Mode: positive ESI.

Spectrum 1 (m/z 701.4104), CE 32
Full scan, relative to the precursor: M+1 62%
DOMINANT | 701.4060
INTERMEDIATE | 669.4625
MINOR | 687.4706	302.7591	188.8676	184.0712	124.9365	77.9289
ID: Ion formula C42H63KO4P+; adduct and structure open. This ion alone may not settle the call. RT = 1144 s

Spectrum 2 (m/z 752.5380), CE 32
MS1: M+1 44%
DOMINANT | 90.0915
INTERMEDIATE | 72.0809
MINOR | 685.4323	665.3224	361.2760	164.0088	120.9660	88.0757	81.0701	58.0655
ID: A weak lead: PE O-36:3, C41H78NO7P, [M+Na]+. The selected precursor is its M+2 isotope peak. Estimated probability 0.59. RT = 1144 s

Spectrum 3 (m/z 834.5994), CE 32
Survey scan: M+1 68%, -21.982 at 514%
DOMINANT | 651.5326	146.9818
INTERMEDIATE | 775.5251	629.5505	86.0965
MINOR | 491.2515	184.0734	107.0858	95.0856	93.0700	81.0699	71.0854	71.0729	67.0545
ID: Likely formula C46H86NO8P ([M+Na]+, ion C46H86NNaO8P+). Likely class: Glycerophospholipids. Estimated probability 0.83. RT = 1144 s.
Peak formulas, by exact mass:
- 775.5251 C43H77NaO8P+
- 146.9818 C2H5NaO4P+
- 95.0856 C7H11+
- 93.0700 C7H9+
- 86.0965 C5H12N+
- 81.0699 C6H9+
- 71.0854 C5H11+
- 67.0545 C5H7+

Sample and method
MS platform: Thermo Q Exactive HF-X Orbitrap
Preparation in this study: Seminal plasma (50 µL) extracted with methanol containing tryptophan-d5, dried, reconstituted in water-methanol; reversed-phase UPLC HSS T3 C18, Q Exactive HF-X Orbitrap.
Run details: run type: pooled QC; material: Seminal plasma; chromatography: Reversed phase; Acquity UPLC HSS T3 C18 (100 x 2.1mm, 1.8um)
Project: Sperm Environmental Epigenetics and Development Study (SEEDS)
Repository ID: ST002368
